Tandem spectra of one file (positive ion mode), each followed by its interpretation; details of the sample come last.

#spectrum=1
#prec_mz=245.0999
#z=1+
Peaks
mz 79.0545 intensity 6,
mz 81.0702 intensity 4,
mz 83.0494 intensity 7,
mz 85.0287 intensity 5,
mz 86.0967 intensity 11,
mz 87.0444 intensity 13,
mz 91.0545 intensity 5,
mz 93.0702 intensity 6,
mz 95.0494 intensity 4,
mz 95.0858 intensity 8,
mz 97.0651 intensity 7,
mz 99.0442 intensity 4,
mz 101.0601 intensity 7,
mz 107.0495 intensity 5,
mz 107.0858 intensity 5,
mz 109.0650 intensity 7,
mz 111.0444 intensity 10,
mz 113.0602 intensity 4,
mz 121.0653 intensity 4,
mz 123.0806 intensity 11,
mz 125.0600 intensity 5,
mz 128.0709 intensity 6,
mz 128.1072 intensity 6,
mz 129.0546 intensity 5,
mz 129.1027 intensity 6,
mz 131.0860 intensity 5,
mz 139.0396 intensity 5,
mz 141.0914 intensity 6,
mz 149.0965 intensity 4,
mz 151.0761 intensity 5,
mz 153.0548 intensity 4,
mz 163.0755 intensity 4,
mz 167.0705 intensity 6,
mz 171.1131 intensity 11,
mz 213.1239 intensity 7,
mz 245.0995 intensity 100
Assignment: By mass alone: 171.1131 C8H15N2O2+, 131.0860 C10H11+, 129.1027 C6H13N2O+, 128.0709 C6H10NO2+, 121.0653 C8H9O+, 109.0650 C7H9O+, 107.0858 C8H11+, 107.0495 C7H7O+, 101.0601 C5H9O2+, 95.0858 C7H11+, 95.0494 C6H7O+, 93.0702 C7H9+, 91.0545 C7H7+, 87.0444 C4H7O2+, 86.0967 C5H12N+, 83.0494 C5H7O+, 81.0702 C6H9+, 79.0545 C6H7+. Commonly read as 91.0545 (benzyl or tropylium), 86.0967 (leucine or isoleucine immonium), though other structures fit. Eluted at 172 s.

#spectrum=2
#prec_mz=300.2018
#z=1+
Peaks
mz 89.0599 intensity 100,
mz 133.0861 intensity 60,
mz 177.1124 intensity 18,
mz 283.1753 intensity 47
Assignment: By mass alone: 89.0599 C4H9O2+. Commonly read as 89.0599 (polyethylene glycol unit), though other structures fit. Eluted at 171 s.

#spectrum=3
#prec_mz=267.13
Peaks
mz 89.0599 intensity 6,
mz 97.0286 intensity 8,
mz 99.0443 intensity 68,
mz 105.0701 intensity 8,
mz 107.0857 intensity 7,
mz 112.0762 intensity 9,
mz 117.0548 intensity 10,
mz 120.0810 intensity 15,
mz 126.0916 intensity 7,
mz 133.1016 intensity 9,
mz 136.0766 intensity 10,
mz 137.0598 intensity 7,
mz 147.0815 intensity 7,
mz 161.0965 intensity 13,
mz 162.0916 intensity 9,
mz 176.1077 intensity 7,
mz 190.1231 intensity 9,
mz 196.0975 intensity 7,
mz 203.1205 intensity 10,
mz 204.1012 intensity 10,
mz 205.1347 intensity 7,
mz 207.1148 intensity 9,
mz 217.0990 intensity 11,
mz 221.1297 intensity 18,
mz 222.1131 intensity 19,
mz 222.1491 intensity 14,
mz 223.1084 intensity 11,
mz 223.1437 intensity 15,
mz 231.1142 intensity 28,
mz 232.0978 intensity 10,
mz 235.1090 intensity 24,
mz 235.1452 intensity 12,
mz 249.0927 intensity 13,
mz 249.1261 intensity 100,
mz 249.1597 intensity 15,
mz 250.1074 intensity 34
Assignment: By mass alone: 126.0916 C7H12NO+, 117.0548 C5H9O3+, 107.0857 C8H11+, 99.0443 C5H7O2+, 97.0286 C5H5O2+, 89.0599 C4H9O2+. Eluted at 170 s.

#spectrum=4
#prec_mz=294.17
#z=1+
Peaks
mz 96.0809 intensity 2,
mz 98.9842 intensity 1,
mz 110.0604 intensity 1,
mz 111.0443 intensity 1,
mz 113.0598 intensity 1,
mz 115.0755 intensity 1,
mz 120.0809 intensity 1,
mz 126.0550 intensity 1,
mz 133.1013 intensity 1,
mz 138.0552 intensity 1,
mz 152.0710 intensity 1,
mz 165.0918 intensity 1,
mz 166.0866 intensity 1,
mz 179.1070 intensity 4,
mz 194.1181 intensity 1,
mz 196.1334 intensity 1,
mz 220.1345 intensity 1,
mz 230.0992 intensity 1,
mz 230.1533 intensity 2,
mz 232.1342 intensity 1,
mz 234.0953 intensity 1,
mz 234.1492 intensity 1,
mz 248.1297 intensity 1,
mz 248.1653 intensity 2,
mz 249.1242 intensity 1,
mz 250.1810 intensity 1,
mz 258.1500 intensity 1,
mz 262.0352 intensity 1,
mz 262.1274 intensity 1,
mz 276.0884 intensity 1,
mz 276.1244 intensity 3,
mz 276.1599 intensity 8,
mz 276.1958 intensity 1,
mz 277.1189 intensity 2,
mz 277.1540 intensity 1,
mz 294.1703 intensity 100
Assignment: By mass alone: 166.0866 C9H12NO2+, 152.0710 C8H10NO2+, 138.0552 C7H8NO2+, 133.1013 C10H13+, 126.0550 C6H8NO2+, 120.0809 C8H10N+, 115.0755 C6H11O2+, 113.0598 C6H9O2+, 111.0443 C6H7O2+, 110.0604 C6H8NO+, 96.0809 C6H10N+. Eluted at 163 s.

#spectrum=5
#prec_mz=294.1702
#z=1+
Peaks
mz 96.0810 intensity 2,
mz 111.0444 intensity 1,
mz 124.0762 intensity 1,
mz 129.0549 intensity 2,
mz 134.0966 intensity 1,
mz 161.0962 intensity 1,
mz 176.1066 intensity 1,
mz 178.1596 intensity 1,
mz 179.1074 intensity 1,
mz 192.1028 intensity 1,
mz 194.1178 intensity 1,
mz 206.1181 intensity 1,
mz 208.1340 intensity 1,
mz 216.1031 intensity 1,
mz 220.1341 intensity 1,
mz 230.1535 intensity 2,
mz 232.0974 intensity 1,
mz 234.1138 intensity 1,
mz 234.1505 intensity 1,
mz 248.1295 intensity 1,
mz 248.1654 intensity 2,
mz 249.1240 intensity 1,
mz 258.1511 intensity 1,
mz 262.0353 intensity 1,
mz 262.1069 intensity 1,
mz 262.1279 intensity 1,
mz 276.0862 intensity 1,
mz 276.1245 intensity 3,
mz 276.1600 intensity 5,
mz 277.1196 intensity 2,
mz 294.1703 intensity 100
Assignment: By mass alone: 134.0966 C9H12N+, 129.0549 C6H9O3+, 124.0762 C7H10NO+, 111.0444 C6H7O2+, 96.0810 C6H10N+. Eluted at 169 s.

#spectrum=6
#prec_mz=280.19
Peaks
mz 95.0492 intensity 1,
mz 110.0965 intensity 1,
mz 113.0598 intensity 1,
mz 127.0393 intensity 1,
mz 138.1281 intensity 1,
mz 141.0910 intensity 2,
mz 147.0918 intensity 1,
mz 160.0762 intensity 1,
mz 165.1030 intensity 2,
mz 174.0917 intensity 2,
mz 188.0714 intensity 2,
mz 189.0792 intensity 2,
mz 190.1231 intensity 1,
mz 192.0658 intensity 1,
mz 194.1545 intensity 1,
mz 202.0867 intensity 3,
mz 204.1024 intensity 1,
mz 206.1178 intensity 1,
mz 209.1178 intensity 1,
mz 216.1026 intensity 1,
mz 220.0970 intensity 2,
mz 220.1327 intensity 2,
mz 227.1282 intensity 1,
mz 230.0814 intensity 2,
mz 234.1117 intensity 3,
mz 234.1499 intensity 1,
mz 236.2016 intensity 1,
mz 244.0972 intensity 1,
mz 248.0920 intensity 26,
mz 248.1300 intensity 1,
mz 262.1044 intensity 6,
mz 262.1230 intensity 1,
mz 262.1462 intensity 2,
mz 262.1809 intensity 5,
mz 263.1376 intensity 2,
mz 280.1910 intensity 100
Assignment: By mass alone: 141.0910 C8H13O2+, 138.1281 C9H16N+. Eluted at 178 s.

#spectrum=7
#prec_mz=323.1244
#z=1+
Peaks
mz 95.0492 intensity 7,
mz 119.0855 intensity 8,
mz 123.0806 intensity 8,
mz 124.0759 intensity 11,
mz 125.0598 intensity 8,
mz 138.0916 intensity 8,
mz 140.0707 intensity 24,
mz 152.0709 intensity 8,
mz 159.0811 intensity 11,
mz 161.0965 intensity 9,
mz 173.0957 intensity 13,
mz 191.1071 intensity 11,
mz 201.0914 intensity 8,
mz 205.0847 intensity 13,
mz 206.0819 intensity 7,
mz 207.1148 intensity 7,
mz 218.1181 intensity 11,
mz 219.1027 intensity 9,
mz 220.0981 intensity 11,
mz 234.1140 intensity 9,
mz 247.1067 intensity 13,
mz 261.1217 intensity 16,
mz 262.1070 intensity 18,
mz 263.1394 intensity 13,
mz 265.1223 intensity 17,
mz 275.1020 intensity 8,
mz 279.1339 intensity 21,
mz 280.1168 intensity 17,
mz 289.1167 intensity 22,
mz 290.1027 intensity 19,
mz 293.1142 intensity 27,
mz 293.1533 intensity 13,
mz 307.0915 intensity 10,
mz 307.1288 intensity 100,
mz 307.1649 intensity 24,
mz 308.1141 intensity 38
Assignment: By mass alone: 152.0709 C8H10NO2+, 140.0707 C7H10NO2+, 138.0916 C8H12NO+, 125.0598 C7H9O2+, 124.0759 C7H10NO+, 123.0806 C8H11O+, 119.0855 C9H11+, 95.0492 C6H7O+. Eluted at 161 s.

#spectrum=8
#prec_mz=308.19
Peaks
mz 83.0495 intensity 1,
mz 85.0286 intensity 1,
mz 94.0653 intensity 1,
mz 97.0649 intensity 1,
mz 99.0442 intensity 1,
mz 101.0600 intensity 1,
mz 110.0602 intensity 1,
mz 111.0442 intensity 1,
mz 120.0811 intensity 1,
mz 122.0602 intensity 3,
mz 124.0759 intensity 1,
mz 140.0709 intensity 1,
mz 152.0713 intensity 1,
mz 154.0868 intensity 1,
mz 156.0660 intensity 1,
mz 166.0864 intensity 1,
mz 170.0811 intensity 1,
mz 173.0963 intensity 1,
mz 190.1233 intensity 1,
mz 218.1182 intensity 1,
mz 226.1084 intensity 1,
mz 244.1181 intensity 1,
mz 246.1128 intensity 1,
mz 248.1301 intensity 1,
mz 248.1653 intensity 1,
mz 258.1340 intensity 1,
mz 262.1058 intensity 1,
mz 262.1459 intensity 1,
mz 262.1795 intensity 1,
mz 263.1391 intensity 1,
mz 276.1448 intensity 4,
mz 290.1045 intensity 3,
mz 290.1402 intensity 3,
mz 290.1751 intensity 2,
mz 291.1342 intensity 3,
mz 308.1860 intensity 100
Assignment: By mass alone: 120.0811 C8H10N+, 101.0600 C5H9O2+, 99.0442 C5H7O2+, 97.0649 C6H9O+, 94.0653 C6H8N+, 85.0286 C4H5O2+, 83.0495 C5H7O+. Commonly read as 120.0811 (phenylalanine immonium), though other structures fit. Eluted at 178 s.

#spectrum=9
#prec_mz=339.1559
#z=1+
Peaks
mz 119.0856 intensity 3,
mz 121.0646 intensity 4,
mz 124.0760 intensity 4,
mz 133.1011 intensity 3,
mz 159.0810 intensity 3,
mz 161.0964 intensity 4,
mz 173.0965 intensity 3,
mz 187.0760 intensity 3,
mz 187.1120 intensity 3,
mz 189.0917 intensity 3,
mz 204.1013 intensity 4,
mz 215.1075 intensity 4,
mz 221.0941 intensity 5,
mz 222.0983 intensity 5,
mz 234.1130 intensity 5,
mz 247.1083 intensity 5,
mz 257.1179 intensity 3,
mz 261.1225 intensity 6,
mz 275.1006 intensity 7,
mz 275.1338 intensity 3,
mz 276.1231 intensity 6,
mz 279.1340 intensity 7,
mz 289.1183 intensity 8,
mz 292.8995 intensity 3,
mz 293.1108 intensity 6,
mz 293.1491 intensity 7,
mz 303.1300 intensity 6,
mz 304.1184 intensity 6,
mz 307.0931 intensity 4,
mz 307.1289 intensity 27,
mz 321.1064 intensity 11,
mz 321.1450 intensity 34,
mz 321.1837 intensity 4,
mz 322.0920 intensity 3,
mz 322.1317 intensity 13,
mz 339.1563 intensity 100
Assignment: By mass alone: 133.1011 C10H13+, 124.0760 C7H10NO+, 121.0646 C8H9O+, 119.0856 C9H11+. Eluted at 178 s.

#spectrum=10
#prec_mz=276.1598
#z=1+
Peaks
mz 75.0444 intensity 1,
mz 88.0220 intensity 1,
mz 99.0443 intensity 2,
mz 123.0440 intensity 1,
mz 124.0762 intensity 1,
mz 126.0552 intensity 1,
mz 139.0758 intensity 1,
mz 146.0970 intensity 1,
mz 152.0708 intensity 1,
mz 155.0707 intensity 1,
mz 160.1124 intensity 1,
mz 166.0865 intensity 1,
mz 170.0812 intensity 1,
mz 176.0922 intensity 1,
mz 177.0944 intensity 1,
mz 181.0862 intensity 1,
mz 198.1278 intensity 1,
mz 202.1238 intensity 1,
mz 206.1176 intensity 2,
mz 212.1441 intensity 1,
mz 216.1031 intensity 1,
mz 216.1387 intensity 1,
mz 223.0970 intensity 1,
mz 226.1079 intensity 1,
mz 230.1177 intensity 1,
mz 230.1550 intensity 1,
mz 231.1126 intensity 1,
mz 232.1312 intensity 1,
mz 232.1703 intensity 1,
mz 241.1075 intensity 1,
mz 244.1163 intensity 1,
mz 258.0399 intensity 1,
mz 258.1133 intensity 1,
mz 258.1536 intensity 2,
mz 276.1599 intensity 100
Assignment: By mass alone: 170.0812 C8H12NO3+, 166.0865 C9H12NO2+, 160.1124 C11H14N+, 155.0707 C8H11O3+, 152.0708 C8H10NO2+, 146.0970 C10H12N+, 139.0758 C8H11O2+, 126.0552 C6H8NO2+, 124.0762 C7H10NO+, 123.0440 C7H7O2+, 99.0443 C5H7O2+, 75.0444 C3H7O2+. Eluted at 177 s.

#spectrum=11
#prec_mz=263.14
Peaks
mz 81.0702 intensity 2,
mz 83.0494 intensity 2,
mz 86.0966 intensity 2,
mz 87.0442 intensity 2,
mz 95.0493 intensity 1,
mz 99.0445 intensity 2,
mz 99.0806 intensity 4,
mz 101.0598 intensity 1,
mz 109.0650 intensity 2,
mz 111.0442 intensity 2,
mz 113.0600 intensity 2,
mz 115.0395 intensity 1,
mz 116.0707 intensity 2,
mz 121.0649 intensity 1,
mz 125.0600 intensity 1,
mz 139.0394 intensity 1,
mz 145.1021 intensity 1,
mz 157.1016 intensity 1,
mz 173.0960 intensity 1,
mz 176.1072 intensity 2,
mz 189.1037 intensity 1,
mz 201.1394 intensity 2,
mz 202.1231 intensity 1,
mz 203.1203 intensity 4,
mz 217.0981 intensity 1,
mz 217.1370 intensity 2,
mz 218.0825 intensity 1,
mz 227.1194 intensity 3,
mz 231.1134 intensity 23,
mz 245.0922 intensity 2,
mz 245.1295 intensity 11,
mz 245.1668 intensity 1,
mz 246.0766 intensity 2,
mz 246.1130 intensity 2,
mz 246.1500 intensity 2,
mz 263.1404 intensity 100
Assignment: By mass alone: 157.1016 C12H13+, 139.0394 C7H7O3+, 116.0707 C5H10NO2+, 113.0600 C6H9O2+, 111.0442 C6H7O2+, 109.0650 C7H9O+, 99.0806 C6H11O+, 99.0445 C5H7O2+, 95.0493 C6H7O+, 87.0442 C4H7O2+, 86.0966 C5H12N+, 83.0494 C5H7O+, 81.0702 C6H9+. Eluted at 161 s.

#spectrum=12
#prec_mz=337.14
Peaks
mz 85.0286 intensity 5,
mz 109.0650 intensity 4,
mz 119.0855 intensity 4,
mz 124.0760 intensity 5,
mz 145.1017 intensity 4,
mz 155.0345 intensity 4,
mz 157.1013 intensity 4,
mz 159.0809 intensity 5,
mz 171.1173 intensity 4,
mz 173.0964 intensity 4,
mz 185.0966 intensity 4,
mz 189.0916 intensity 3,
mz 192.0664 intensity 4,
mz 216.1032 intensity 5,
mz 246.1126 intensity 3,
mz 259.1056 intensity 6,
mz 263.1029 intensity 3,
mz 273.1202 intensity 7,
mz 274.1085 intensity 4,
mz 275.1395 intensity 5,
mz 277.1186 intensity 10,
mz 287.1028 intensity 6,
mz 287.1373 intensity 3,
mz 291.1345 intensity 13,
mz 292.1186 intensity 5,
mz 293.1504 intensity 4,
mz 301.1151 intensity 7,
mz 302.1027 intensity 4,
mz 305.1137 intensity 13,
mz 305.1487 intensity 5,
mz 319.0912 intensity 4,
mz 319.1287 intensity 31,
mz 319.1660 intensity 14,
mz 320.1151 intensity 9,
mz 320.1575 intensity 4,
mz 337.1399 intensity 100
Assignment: By mass alone: 171.1173 C13H15+, 157.1013 C12H13+, 155.0345 C7H7O4+, 145.1017 C11H13+, 124.0760 C7H10NO+, 119.0855 C9H11+, 109.0650 C7H9O+, 85.0286 C4H5O2+. Eluted at 178 s.

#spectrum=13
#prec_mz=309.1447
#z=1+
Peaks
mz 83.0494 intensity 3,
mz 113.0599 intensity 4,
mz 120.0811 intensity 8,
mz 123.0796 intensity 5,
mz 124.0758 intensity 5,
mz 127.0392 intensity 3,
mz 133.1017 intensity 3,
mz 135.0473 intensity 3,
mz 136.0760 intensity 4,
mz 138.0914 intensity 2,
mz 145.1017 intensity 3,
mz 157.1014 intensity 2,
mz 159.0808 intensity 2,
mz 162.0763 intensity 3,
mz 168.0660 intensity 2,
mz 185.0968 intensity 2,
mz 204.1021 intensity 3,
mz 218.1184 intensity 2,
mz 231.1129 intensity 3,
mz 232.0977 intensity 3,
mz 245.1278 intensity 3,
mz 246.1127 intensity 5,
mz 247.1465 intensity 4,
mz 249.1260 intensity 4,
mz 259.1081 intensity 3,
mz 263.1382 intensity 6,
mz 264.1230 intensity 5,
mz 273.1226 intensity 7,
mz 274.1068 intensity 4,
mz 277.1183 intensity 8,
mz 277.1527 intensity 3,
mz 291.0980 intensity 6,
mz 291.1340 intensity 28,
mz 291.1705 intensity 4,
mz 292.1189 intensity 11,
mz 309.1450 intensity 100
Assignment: By mass alone: 168.0660 C8H10NO3+, 162.0763 C6H12NO4+, 157.1014 C12H13+, 145.1017 C11H13+, 138.0914 C8H12NO+, 136.0760 C8H10NO+, 133.1017 C10H13+, 127.0392 C6H7O3+, 124.0758 C7H10NO+, 120.0811 C8H10N+, 113.0599 C6H9O2+, 83.0494 C5H7O+. Commonly read as 136.0760 (tyrosine immonium), 120.0811 (phenylalanine immonium), though other structures fit. Eluted at 173 s.

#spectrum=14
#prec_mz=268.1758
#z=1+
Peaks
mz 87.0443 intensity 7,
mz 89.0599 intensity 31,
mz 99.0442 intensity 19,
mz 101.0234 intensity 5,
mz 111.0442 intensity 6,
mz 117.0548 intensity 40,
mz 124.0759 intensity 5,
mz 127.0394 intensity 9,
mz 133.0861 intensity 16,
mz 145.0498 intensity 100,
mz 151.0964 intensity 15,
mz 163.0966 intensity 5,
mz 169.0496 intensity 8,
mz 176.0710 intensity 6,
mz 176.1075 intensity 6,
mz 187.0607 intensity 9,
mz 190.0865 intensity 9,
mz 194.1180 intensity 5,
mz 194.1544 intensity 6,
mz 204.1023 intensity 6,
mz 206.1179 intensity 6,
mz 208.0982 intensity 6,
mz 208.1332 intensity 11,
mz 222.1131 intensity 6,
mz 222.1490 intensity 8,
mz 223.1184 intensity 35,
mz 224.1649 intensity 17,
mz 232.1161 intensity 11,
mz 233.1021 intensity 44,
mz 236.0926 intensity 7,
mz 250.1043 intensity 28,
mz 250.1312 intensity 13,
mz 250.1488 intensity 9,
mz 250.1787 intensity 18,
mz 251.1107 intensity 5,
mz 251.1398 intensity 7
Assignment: By mass alone: 151.0964 C6H15O4+, 133.0861 C6H13O3+, 89.0599 C4H9O2+. Commonly read as 133.0861 (polyethylene glycol unit), 89.0599 (polyethylene glycol unit), though other structures fit. Eluted at 166 s.

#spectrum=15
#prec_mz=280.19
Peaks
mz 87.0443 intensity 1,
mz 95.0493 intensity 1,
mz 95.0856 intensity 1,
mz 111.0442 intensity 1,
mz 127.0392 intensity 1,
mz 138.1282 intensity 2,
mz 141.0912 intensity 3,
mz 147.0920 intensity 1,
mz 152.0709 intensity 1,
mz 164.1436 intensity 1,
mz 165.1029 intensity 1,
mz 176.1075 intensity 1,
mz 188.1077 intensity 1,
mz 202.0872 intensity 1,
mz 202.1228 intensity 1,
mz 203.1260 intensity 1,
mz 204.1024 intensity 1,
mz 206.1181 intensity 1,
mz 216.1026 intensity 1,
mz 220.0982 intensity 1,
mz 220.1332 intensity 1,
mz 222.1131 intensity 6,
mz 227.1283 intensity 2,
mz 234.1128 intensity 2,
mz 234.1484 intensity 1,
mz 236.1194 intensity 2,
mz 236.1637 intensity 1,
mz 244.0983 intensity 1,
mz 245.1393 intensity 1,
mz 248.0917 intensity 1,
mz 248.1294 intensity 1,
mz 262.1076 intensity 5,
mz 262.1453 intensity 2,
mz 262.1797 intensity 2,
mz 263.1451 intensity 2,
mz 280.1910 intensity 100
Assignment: By mass alone: 164.1436 C11H18N+, 152.0709 C8H10NO2+, 141.0912 C8H13O2+, 138.1282 C9H16N+, 127.0392 C6H7O3+, 111.0442 C6H7O2+, 95.0856 C7H11+, 95.0493 C6H7O+, 87.0443 C4H7O2+. Eluted at 166 s.

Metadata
Source given for the study: environmental samples
Mass spectrometer: Q Exactive
Study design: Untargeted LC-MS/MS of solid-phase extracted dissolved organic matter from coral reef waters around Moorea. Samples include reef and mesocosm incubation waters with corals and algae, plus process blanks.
Setting: coral reef, Moorea
Extract: solid-phase extraction (PPL)
Material: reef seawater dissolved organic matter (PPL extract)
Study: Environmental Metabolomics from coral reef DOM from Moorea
